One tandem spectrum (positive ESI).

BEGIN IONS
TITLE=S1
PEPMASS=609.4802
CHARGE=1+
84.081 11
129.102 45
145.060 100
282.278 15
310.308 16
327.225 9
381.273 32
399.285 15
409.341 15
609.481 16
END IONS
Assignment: Likely formula C35H64N2O6 ([M+H]+, ion C35H65N2O6+). This scan alone may not settle the call. RT 24.5 min.
Peak assignments: 84.081 = C5H10N+ | 129.102 = C6H13N2O+ | 145.060 = C5H9N2O3+ | 282.278 = C18H36NO+ | 381.273 = C21H37N2O4+ | 399.285 = C21H39N2O5+ | 409.341 = C24H45N2O3+ | 609.481 = C35H65N2O6+ (precursor)

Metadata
Species: Leeuwenhoekiella aequorea
Instrument: Q Exactive Plus
Study design: Metabolite extracts of marine bacterial isolates from the Wadden Sea were submitted as reference data for microbeMASST. Each run is a different bacterial isolate, with no treatment comparison.
Preparation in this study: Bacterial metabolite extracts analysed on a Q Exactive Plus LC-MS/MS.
Setting: Wadden Sea isolate
Material: bacterial metabolite extract
Title: microbeMASST submission MPI Bremen
Tags: Bacteria, Metabolite extract
Repository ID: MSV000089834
